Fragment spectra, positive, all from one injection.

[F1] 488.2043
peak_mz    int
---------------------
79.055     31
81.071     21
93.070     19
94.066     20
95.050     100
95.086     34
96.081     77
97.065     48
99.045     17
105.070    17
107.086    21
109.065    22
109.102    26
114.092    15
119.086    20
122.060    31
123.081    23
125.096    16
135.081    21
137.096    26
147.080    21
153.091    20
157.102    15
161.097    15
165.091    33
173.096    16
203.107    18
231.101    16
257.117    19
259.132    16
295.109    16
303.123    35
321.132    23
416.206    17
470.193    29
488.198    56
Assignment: Tentative formulas, best first: C22H35NO9P+ (95% of fragment height); C27H31NNaO6+ (90% of fragment height). The first would be C22H34NO9P as [M+H]+. Under C22H35NO9P+: fragments: 321.132 C10H26O9P+, 303.123 C17H19O5+, 259.132 C9H24O6P+, 231.101 C14H15O3+, 203.107 C13H15O2+, 173.096 C12H13O+, 165.091 C10H13O2+, 161.097 C11H13O+, 157.102 C12H13+, 153.091 C9H13O2+, 147.080 C10H11O+, 137.096 C9H13O+, 135.081 C9H11O+, 125.096 C8H13O+, 122.060 C7H8NO+, 119.086 C9H11+, 114.092 C6H12NO+, 109.102 C8H13+, 109.065 C7H9O+, 107.086 C8H11+, 105.070 C8H9+, 99.045 C5H7O2+, 97.065 C6H9O+, 96.081 C6H10N+, 95.086 C7H11+, 95.050 C6H7O+, 94.066 C6H8N+, 93.070 C7H9+, 81.071 C6H9+, 79.055 C6H7+. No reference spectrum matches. Eluted at 7.8 min.

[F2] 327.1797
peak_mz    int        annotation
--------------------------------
81.070     8          C6H9+
93.070     8          C7H9+
95.086     9          C7H11+
99.081     6          C6H11O+
107.086    8          C8H11+
109.101    18         C8H13+
119.086    10         C9H11+
121.101    8
123.081    6
125.096    6          C8H13O+
133.101    8
135.081    9          C9H11O+
137.096    16         C9H13O+
151.039    34         C8H7O3+
151.112    7          C10H15O+
153.091    6          C9H13O2+
155.034    10         C7H7O4+
161.096    7          C11H13O+
165.091    74         C10H13O2+
169.049    28         C8H9O4+
179.034    55         C9H7O4+
179.107    32         C11H15O2+
181.086    9          C10H13O3+
197.044    78         C9H9O5+
207.101    73         C12H15O3+
209.153    10         C13H21O2+
211.096    11         C11H15O4+
215.055    93         C9H11O6+
225.112    100        C12H17O4+
235.096    45
253.107    33         C13H17O5+
267.159    7          C15H23O4+
271.117    48         C13H19O6+
281.176    6          C16H25O4+
291.197    8
309.170    85         C17H25O5+
Assignment: Likely formula C17H26O6 ([M+H]+, ion C17H27O6+). Confidence 0.84. Eluted at 7.7 min.

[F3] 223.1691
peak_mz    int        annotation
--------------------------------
79.055     14         C6H7+
81.071     28         C6H9+
85.029     22         C4H5O2+
91.055     13         C7H7+
93.070     30         C7H9+
95.086     31         C7H11+
97.065     17         C6H9O+
105.070    16         C8H9+
107.086    50         C8H11+
109.065    14         C7H9O+
109.102    26         C8H13+
119.086    26         C9H11+
121.065    13         C8H9O+
121.101    39
123.081    21
123.117    12         C9H15+
133.101    16
135.080    16         C9H11O+
135.117    24         C10H15+
139.112    18         C9H15O+
145.101    23         C11H13+
147.117    23         C11H15+
149.023    100
149.096    19         C10H13O+
149.132    14         C11H17+
159.117    24         C12H15+
163.112    37         C11H15O+
163.148    20         C12H19+
165.091    15         C10H13O2+
167.071    15
177.127    29         C12H17O+
182.126    21
187.148    16         C14H19+
205.122    38
205.159    20         C14H21O+
223.167    37         C14H23O2+ precursor
Assignment: Composition C14H23O2+; not identified further. Confidence 1.00. Eluted at 7.8 min.

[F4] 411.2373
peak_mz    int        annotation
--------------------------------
81.071     3
83.050     24         C5H7O+
93.070     2
95.086     3
97.029     2
101.060    10         C5H9O2+
107.086    3
109.065    2
109.101    4          C8H13+
111.044    5          C6H7O2+
119.071    3          C5H11O3+
119.085    2
121.101    3
125.060    2
139.075    2
141.091    4          C8H13O2+
149.096    3
153.055    9          C8H9O3+
153.091    3
163.039    4          C9H7O3+
163.112    2
177.091    2
181.049    9          C9H9O4+
181.122    4          C11H17O2+
191.107    10         C12H15O2+
209.117    87         C12H17O3+
215.091    7          C10H15O5+
219.101    7          C13H15O3+
221.116    4
237.112    82         C13H17O4+
265.179    3
277.180    2
293.175    10         C17H25O4+
355.175    35
393.233    2
411.238    100        C22H35O7+ precursor
Assignment: Best ion formula, uncertain: C22H35O7+. Confidence 0.82. Eluted at 8.2 min.

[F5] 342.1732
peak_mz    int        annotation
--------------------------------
84.045     18         C4H6NO+
88.040     16         C3H6NO2+
95.086     3
116.017    3
120.996    4
123.081    2
130.050    100        C5H8NO3+
157.068    44         C8H13OS+
162.022    66         C5H8NO3S+
211.115    2
213.131    31         C12H21OS+
226.090    8          C11H16NO2S+
229.183    2
244.100    5          C11H18NO3S+
261.184    2
268.100    8          C13H18NO3S+
286.111    17         C13H20NO4S+
289.180    3
307.153    3
307.190    3
342.173    23         C17H28NO4S+ precursor
Assignment: Best ion formula, uncertain: C17H28NO4S+. Confidence 0.72. Eluted at 7.8 min.

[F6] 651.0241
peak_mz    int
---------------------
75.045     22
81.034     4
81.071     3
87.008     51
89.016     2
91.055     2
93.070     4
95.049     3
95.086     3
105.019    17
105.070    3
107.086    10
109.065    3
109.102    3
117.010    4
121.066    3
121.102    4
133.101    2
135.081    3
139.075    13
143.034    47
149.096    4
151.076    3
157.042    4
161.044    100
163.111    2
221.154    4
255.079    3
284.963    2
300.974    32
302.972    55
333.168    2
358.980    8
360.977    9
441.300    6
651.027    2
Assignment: By mass alone: 143.034 C6H7O4+, 107.086 C8H11+, 105.019 C3H5O4+, 87.008 C3H3O3+, 75.045 C3H7O2+. No formula scored well. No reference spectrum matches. Eluted at 8.5 min.

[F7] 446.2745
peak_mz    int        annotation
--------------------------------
83.050     3
153.055    4          C8H9O3+
181.049    10         C9H9O4+
191.107    5          C12H15O2+
209.117    44         C12H17O3+
219.101    4          C13H15O3+
237.112    100        C13H17O4+
265.180    4
293.174    42
355.175    9
411.237    51         C22H35O7+
429.248    3
Assignment: Likely formula C22H36O8 ([M+NH4]+, ion C22H40NO8+). Confidence 0.81. Eluted at 8.2 min.

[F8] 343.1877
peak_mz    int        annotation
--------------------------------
81.070     20         C6H9+
83.086     39         C6H11+
85.065     14         C5H9O+
93.070     18         C7H9+
95.050     15         C6H7O+
95.086     32         C7H11+
98.985     67         H4O4P+
101.096    20         C6H13O+
105.070    14         C8H9+
107.086    22         C8H11+
109.065    12         C7H9O+
109.102    24         C8H13+
113.060    15         C6H9O2+
113.096    19         C7H13O+
119.086    17         C9H11+
121.101    20
123.081    17
125.000    20         C2H6O4P+
133.102    20
135.117    12         C10H15+
143.010    57         C2H8O5P+
145.101    20         C11H13+
147.117    14         C11H15+
149.096    12         C10H13O+
155.070    17         C8H11O3+
159.116    13         C12H15+
173.096    12         C12H13O+
199.073    17         C6H16O5P+
211.133    23         C12H19O3+
243.099    59         C8H20O6P+
289.180    13
289.217    14
297.185    16
307.191    13
325.179    19
343.190    100        C14H32O7P+ precursor
Assignment: Best ion formula, uncertain: C14H32O7P+. This scan alone may not settle the call. Confidence 0.74. Eluted at 8.2 min.

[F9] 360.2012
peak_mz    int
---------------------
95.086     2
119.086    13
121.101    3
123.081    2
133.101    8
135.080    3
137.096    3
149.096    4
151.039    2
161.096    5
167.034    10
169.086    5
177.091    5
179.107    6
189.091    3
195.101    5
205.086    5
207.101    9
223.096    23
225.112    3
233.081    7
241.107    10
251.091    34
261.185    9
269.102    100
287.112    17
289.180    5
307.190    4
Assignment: Likely formula C17H26O7 ([M+NH4]+, ion C17H30NO7+). Much of the strong signal is not assigned to this ion. Eluted at 7.7 min.

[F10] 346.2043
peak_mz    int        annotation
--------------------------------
82.066     3
93.070     4
97.065     2
100.040    3
107.086    4
110.060    34         C6H8NO+
111.044    3
117.037    3
128.071    20         C6H10NO2+
129.055    4
135.080    19         C9H11O+
135.117    5          C10H15+
136.084    15
158.063    33         C7H12NOS+
159.047    8          C7H11O2S+
176.074    100        C7H14NO2S+
194.084    65         C7H16NO3S+
234.112    4
235.116    9          C14H19OS+
280.190    3
298.201    39         C16H28NO4+
328.194    19         C17H30NO3S+
346.204    43         C17H32NO4S+ precursor
Assignment: Best ion formula, uncertain: C17H32NO4S+. Confidence 0.87. Eluted at 8.1 min.

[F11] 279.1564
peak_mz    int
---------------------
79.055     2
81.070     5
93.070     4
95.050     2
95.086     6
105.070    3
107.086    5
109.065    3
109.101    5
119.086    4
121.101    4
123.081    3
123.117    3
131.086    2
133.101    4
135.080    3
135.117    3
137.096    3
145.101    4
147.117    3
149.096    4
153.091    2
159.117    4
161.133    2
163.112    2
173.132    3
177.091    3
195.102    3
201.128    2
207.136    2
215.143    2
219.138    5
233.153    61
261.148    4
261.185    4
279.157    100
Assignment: Composition C14H24NaO4+; not identified further. Another ion of the same compound would help confirm this. Eluted at 8.5 min.

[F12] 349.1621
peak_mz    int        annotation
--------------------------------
81.071     4          C6H9+
93.070     3          C7H9+
95.050     2          C6H7O+
95.086     3          C7H11+
105.070    3          C8H9+
107.086    4          C8H11+
109.065    3          C7H9O+
109.102    3          C8H13+
119.086    4          C9H11+
121.101    3
123.081    2
131.085    2          C10H11+
133.101    3
135.081    3          C9H11O+
145.101    4          C11H13+
149.096    2          C10H13O+
157.101    3          C12H13+
159.117    4          C12H15+
171.117    3          C13H15+
173.132    3          C13H17+
175.073    15         C9H12NaO2+
187.112    3          C13H15O+
219.063    3          C10H12NaO4+
234.086    48         C11H15NaO4+•
235.094    4          C11H16NaO4+
271.169    3
285.148    3
285.184    5
303.159    3
303.195    3
313.143    2
313.179    5
331.153    4          C17H24NaO5+
331.190    7
332.158    2
349.161    100        C17H26NaO6+ precursor
Assignment: Best ion formula, uncertain: C17H26NaO6+. This scan alone may not settle the call. Confidence 0.72. Eluted at 7.7 min.

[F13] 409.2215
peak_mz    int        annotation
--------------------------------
81.070     4
83.050     11         C5H7O+
85.065     2
93.070     4
95.050     3
95.086     4
97.065     3
101.060    2
105.070    4
107.086    4          C8H11+
109.065    4
109.102    5          C8H13+
119.086    4
121.101    4
123.080    3
131.085    3
133.101    4
135.080    2
135.117    2
145.101    3
149.096    3
157.101    2
159.117    3
161.096    2
165.091    3
171.116    2
187.111    2
201.128    2
207.101    15         C12H15O3+
263.164    100        C16H23O3+
273.148    27         C17H21O3+
275.164    5          C17H23O3+
291.159    99         C17H23O4+
373.201    3
391.211    25
409.221    92         C22H33O7+ precursor
Assignment: Likely formula C22H32O7 ([M+H]+, ion C22H33O7+). Confidence 0.86. Eluted at 8.3 min.

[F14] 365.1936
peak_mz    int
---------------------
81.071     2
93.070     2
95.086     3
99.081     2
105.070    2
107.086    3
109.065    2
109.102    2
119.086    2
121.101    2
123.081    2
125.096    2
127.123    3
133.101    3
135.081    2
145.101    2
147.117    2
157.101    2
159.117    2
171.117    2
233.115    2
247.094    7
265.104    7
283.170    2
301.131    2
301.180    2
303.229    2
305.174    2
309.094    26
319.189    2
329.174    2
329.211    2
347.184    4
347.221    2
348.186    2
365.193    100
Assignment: Best ion formula, uncertain: C18H30NaO6+. Another ion of the same compound would help confirm this. Eluted at 8.3 min.

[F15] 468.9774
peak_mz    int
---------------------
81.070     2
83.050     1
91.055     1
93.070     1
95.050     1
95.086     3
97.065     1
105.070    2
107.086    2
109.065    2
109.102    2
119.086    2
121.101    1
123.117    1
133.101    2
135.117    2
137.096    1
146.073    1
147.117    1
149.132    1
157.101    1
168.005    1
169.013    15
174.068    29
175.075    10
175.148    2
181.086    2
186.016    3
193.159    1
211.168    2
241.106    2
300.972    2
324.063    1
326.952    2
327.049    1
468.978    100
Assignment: By mass alone: 119.086 C9H11+, 109.102 C8H13+, 109.065 C7H9O+, 107.086 C8H11+, 105.070 C8H9+, 95.086 C7H11+, 81.070 C6H9+. No formula scored well. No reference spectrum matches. Eluted at 8.1 min.

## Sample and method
Source given for the study: environmental samples
MS platform: Q Exactive
Preparation in this study: Seawater spiked with xenobiotics, stored at pH 2 or pH 7 for 20 h, solid phase extraction on PPL resin, LC-MS on Q Exactive.
Run details: storage ph: 7; time: 20 h; treatment: xenobiotic mix spike; setting: coastal seawater pier; material: seawater extracted on PPL resin; dose: 10 ng
Dataset: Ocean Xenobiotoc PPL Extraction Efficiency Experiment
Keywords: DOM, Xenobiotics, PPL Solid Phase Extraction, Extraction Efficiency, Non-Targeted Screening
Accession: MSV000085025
